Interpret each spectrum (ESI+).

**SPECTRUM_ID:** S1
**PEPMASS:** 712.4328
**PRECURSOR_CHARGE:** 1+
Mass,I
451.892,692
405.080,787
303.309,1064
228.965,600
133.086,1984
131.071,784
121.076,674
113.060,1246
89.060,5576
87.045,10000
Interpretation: No annotation. Retention time: 4.0 min.

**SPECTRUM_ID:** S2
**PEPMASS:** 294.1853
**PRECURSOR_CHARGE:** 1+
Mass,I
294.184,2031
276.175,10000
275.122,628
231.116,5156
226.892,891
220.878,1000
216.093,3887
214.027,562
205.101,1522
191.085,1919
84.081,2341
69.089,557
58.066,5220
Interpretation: Losses from the precursor: H2O to 276.175. [M+H]+ of C20H23NO, probably E-10-Hydroxyamitriptyline, CN(C)CCC=C1c2ccccc2CC(O)c2ccccc21. Retention time: 4.0 min.
Candidates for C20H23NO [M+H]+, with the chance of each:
- E-10-Hydroxyamitriptyline, CN(C)CCC=C1c2ccccc2CC(O)c2ccccc21, p=0.71
- CN(C)CCCC1(O)c2ccccc2C=Cc2ccccc21, p=0.05
- not listed, p=0.24

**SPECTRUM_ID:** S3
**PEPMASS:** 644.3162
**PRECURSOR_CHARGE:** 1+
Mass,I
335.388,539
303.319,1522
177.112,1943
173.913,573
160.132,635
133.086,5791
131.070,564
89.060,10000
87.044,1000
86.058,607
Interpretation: Tentatively O=S(=O)(O)OCCOCCOCCOCCOCCOCCOCCOCCOCCOCCOCCOCCO (C24H50O16S, [M+NH4]+). A better scan would help confirm this. Retention time: 4.1 min.
Candidates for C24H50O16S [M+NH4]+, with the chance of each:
- O=S(=O)(O)OCCOCCOCCOCCOCCOCCOCCOCCOCCOCCOCCOCCO, p=0.58
- not listed, p=0.42

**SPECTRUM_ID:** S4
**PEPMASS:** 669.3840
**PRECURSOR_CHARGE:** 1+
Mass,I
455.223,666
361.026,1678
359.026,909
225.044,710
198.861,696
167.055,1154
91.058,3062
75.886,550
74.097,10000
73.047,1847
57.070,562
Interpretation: Not annotated. Retention time: 4.1 min.

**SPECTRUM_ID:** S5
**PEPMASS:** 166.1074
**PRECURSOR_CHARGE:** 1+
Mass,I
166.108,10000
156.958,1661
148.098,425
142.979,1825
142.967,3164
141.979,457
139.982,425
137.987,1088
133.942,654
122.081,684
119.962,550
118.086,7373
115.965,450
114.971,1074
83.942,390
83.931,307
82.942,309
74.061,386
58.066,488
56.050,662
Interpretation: The ion is C6H16NO4+. Retention time: 4.1 min.

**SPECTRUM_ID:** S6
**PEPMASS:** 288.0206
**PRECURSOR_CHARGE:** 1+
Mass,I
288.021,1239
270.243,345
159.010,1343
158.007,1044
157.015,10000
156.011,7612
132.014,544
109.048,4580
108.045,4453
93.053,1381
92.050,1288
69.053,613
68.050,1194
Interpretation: The ion is C10H11ClN3O3S+. Retention time: 4.1 min.

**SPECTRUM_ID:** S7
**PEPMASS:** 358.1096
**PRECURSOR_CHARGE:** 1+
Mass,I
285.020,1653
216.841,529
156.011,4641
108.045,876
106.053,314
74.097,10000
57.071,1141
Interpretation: Unassigned. Retention time: 4.1 min.

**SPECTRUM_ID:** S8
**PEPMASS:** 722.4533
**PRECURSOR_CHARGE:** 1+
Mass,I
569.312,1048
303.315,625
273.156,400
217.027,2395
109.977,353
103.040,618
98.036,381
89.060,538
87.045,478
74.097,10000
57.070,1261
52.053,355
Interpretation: Unassigned. Retention time: 4.2 min.

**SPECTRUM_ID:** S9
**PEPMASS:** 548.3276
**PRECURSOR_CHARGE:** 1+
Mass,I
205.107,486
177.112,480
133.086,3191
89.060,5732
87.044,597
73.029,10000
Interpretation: Ion C23H50NO13+, likely [M+NH4]+ of C23H46O13; structure open. Retention time: 4.2 min.
Candidates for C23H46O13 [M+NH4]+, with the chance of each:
- O=COCCOCCOCCOCCOCCOCCOCCOCCOCCOCCOCCO (in silico), p=0.20
- not listed, p=0.80

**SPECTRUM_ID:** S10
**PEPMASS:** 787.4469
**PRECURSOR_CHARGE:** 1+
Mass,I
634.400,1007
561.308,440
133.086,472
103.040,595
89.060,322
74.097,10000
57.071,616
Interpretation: Not annotated. Retention time: 4.2 min.

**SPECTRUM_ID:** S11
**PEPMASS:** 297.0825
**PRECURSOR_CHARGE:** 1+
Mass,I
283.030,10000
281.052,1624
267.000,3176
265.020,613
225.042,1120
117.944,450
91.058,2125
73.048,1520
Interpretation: Likely iron adduct ion: FeC10H25O4S+. Retention time: 4.3 min.

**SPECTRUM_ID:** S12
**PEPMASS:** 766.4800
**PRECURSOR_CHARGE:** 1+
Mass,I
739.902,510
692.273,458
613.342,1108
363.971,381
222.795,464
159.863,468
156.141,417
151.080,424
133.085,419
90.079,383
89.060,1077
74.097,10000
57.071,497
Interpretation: No annotation. Retention time: 4.3 min.

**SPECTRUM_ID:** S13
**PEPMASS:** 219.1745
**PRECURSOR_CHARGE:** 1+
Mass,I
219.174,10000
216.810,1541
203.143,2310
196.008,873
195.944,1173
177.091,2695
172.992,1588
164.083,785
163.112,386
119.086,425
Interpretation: Losses from the precursor: C4H8 to 163.112. Ion C15H23O+, likely [M+H]+ of C15H22O; structure open. Retention time: 4.4 min.

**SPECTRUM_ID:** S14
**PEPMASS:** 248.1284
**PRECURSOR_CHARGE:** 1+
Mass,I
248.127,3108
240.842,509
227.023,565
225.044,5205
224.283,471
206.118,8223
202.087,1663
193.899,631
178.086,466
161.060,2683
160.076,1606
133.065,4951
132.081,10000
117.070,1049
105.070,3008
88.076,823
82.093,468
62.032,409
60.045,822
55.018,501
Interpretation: Losses from the precursor: C2H2O to 206.118, C2H6O to 202.087. Ion C14H18NO3+, likely [M+H]+ of C14H17NO3; structure open. Retention time: 4.4 min.

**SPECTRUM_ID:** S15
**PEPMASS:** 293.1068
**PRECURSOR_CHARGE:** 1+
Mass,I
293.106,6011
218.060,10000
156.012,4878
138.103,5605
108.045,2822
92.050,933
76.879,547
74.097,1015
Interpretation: Ion C13H17N4O2S+, likely [M+H]+ of C13H16N4O2S; structure open. Likely class: Benzene and substituted derivatives. Retention time: 4.4 min.
Candidates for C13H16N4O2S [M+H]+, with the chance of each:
- 4-amino-N-(4,5,6-trimethylpyrimidin-2-yl)benzenesulfonamide, Cc1nc(NS(=O)(=O)c2ccc(N)cc2)nc(C)c1C, p=0.22
- not listed, p=0.78

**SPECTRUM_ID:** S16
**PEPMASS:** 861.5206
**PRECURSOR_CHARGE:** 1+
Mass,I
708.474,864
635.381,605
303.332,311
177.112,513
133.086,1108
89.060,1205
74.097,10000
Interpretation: Unassigned. Retention time: 4.4 min.

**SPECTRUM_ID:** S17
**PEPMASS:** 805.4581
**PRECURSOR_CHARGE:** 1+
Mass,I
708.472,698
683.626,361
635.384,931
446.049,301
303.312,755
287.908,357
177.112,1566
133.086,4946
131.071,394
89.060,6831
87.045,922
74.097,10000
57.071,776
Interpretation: Unknown. Retention time: 4.4 min.

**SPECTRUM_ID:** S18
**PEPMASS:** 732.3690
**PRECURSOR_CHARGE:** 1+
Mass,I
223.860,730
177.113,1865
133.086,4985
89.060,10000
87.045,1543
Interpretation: Tentatively O=S(=O)(O)OCCOCCOCCOCCOCCOCCOCCOCCOCCOCCOCCOCCOCCOCCO (C28H58O18S, [M+NH4]+). Retention time: 4.4 min.
Candidates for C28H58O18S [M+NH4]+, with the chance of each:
- O=S(=O)(O)OCCOCCOCCOCCOCCOCCOCCOCCOCCOCCOCCOCCOCCOCCO, p=0.67
- not listed, p=0.33

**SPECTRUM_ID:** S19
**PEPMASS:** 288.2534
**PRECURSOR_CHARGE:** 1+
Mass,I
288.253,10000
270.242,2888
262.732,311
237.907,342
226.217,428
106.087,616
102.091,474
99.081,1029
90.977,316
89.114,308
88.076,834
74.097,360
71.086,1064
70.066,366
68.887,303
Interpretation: Losses from the precursor: H2O to 270.242. The ion is C16H34NO3+. Retention time: 4.5 min.

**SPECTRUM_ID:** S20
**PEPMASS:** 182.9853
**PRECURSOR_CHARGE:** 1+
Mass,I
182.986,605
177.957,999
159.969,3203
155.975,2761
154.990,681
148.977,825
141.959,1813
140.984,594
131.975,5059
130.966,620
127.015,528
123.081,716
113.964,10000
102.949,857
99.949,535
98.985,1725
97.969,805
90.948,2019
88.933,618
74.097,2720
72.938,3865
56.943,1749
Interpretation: Likely inorganic or metal-containing ion. Retention time: 4.5 min.

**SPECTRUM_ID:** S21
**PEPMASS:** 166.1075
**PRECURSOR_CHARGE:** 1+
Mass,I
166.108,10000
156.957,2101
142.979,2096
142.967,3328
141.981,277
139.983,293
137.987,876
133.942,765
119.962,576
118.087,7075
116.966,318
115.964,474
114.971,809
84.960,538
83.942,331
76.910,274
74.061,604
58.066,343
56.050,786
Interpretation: The ion is C6H16NO4+. Retention time: 4.5 min.

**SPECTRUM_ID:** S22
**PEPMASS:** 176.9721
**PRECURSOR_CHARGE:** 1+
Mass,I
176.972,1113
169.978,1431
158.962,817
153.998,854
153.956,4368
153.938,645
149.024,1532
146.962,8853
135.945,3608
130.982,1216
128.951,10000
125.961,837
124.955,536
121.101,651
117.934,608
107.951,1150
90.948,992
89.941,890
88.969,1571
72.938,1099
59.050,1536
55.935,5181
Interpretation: Likely inorganic or metal-containing ion. Retention time: 4.5 min.

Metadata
Acquired on: Q Exactive HF
Preparation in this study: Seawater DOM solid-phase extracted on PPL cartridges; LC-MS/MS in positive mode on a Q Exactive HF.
Run type: pooled QC
Method: LC-MS/MS positive mode, Q Exactive HF
Project: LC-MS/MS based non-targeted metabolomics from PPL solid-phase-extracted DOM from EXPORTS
